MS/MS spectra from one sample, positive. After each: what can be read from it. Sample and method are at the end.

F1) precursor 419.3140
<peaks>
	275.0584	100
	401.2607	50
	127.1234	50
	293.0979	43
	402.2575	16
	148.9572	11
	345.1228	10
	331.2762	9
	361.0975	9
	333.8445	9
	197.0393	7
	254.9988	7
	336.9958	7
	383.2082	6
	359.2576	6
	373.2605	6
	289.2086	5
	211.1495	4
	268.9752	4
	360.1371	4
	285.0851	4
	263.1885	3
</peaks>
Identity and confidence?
Composition C26H43O4+; not identified further. A better scan would help confirm this. Some main peaks are unassigned, so the spectrum may be mixed. Eluted at 84.8 min.

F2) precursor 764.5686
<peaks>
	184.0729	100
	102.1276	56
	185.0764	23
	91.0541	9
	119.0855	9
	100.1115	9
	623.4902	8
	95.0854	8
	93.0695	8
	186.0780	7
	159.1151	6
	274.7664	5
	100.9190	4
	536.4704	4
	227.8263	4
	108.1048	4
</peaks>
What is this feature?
Fragments with one fitting formula: 119.0855 C9H11+, 102.1276 C6H16N+, 91.0541 C7H7+. No formula scored well. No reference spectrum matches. Eluted at 84.6 min.

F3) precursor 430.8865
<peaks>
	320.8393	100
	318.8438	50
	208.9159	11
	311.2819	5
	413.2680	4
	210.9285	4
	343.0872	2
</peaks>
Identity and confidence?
Reads as inorganic or metal-containing ion. Estimated probability 0.80. Eluted at 84.4 min.

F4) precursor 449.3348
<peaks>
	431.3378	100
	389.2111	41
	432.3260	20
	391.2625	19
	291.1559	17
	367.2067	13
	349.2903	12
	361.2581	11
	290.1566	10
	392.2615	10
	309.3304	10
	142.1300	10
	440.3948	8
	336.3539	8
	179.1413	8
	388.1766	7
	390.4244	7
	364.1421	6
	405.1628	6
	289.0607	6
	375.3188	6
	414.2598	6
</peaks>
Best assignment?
Ion formula probably C26H45N2O4+. A better scan would help confirm this. Eluted at 85.0 min.

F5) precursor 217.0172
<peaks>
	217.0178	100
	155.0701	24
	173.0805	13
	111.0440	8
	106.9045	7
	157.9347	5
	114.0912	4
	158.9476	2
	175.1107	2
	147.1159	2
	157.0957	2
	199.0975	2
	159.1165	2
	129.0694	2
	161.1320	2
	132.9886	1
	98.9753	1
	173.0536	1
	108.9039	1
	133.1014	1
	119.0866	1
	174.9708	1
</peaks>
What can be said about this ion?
Fragments with one fitting formula: 111.0440 C6H7O2+. No formula scored well. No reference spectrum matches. Eluted at 84.7 min.

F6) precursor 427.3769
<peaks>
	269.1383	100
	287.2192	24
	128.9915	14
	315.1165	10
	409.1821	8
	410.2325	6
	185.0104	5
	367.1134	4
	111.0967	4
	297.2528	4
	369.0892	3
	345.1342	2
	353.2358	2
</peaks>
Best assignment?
Composition C26H51O4+; not identified further. A better scan would help confirm this. Some main peaks are unassigned, so the spectrum may be mixed. Eluted at 84.9 min.

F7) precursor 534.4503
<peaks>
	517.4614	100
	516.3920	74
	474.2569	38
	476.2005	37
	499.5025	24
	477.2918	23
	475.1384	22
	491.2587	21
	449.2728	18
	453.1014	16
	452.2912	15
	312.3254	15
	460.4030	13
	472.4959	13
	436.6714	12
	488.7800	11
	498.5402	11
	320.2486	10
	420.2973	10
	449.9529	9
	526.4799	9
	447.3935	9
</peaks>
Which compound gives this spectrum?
Ion formula probably C33H60NO4+. A better scan would help confirm this. Some main peaks are unassigned, so the spectrum may be mixed. Eluted at 85.0 min.

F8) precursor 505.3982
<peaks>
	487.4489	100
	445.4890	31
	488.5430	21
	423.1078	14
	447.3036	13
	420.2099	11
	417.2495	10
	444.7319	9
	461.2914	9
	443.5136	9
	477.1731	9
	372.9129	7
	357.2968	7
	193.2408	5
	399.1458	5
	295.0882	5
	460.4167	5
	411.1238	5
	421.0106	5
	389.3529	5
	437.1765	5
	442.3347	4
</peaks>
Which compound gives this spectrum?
Ion formula probably C30H53N2O4+. A better scan would help confirm this. Some main peaks are unassigned, so the spectrum may be mixed. Eluted at 84.5 min.

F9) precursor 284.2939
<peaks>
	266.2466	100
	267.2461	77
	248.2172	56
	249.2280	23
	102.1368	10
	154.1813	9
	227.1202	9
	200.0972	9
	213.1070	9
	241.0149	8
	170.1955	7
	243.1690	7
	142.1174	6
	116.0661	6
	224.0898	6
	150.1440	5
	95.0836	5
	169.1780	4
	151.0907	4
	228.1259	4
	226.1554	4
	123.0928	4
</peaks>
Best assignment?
Ion formula probably C18H38NO+. Some main peaks are unassigned, so the spectrum may be mixed. Eluted at 84.7 min.

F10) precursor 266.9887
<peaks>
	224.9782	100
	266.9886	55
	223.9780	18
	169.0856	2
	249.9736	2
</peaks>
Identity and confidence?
Reads as inorganic or metal-containing ion. Estimated probability 0.80. Eluted at 84.8 min.

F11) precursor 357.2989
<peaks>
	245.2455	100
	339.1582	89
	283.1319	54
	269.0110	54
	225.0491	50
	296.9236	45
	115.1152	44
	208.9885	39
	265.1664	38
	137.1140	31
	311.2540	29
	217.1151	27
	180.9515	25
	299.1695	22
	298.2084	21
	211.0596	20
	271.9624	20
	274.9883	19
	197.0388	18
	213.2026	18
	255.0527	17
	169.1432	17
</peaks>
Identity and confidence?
Composition C21H41O4+; not identified further. A better scan would help confirm this. Some main peaks are unassigned, so the spectrum may be mixed. Eluted at 84.9 min.

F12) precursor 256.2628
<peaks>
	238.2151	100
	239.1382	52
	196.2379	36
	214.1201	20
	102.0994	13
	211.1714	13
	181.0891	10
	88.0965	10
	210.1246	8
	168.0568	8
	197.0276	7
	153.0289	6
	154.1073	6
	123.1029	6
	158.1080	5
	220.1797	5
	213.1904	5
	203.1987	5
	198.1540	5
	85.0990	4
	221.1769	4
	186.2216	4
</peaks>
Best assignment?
Ion formula probably C16H34NO+. Some main peaks are unassigned, so the spectrum may be mixed. Eluted at 84.8 min.

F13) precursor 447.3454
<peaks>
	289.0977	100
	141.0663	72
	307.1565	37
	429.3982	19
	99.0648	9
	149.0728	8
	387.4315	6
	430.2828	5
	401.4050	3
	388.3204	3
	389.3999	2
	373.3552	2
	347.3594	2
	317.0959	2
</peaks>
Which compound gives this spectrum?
Ion formula probably C28H47O4+. A better scan would help confirm this. Some main peaks are unassigned, so the spectrum may be mixed. Eluted at 84.7 min.

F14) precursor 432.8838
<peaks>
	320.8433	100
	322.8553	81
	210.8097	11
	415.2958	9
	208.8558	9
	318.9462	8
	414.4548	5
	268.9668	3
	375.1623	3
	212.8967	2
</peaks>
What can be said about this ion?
Reads as inorganic or metal-containing ion. Estimated probability 0.80. Eluted at 84.6 min.

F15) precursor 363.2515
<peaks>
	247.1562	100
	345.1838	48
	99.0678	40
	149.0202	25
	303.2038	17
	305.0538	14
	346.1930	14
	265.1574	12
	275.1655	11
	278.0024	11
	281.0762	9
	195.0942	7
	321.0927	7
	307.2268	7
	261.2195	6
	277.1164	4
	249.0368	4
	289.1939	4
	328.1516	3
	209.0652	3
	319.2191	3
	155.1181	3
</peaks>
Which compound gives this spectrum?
Ion formula probably C22H35O4+. Some main peaks are unassigned, so the spectrum may be mixed. Eluted at 84.3 min.

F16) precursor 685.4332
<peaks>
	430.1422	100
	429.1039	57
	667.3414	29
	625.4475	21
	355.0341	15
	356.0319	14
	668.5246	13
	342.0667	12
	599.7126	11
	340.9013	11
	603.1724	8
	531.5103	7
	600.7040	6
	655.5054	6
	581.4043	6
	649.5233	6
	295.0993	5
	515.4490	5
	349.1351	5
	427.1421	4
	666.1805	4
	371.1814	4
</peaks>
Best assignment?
Composition C42H63NaO4P+; not identified further. This ion alone may not settle the call. Eluted at 85.0 min.

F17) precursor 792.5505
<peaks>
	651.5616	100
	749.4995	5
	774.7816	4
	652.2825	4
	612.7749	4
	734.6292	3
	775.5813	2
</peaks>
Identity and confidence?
Composition C45H79NO8P+; not identified further. A better scan would help confirm this. Estimated probability 0.96. Eluted at 84.3 min.

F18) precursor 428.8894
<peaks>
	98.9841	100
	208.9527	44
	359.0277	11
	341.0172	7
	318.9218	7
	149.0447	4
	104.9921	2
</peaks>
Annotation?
[M+H]+ of C9H15Cl6O4P; probably Tris(1,3-dichloro-2-propyl) phosphate, O=P(OC(CCl)CCl)(OC(CCl)CCl)OC(CCl)CCl or a near isomer. Estimated probability 0.77. Eluted at 84.5 min.
Ranked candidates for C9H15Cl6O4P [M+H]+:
  Tris(1,3-dichloro-2-propyl) phosphate, O=P(OC(CCl)CCl)(OC(CCl)CCl)OC(CCl)CCl (0.49)
  not listed (0.51)

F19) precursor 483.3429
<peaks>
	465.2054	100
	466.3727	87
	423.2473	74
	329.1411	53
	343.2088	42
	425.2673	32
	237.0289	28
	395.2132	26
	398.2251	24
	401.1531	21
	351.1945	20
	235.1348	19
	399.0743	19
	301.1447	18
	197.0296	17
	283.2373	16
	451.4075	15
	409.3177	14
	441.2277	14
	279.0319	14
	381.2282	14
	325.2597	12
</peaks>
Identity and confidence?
Ion formula probably C29H48NaO4+. This ion alone may not settle the call. Eluted at 84.4 min.

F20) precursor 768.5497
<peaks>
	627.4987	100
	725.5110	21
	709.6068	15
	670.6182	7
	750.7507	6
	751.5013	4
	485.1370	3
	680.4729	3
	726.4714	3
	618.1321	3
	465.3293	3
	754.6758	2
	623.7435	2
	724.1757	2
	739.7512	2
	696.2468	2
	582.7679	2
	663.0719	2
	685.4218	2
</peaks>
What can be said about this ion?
Ion formula probably C43H79NO8P+. A better scan would help confirm this. Estimated probability 0.72. Eluted at 84.9 min.

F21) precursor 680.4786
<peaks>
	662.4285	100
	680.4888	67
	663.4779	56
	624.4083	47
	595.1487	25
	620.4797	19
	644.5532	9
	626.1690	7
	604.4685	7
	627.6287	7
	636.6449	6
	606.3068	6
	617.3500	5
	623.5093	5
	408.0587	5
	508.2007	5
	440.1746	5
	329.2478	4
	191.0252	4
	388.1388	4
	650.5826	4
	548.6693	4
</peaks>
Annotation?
Ion formula probably C42H67NO4P+. This ion alone may not settle the call. Eluted at 84.5 min.

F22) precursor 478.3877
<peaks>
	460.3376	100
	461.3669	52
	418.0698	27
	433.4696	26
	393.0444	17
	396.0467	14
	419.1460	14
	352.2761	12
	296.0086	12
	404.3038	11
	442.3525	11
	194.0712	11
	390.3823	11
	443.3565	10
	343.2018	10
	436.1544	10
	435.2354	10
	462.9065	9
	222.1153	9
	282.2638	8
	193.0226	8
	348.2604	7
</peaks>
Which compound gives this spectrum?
Ion formula probably C29H52NO4+. A better scan would help confirm this. Eluted at 84.8 min.

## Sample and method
Source: Mus musculus
Mass spectrometer: LTQ Orbitrap Velos
Method: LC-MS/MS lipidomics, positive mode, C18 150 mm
Extract: MPLEx chloroform/methanol, lipid phase
Material: brain cortex
Treatment: mock (PBS)
Time: 1 days
Strain: C57BL/6J
Data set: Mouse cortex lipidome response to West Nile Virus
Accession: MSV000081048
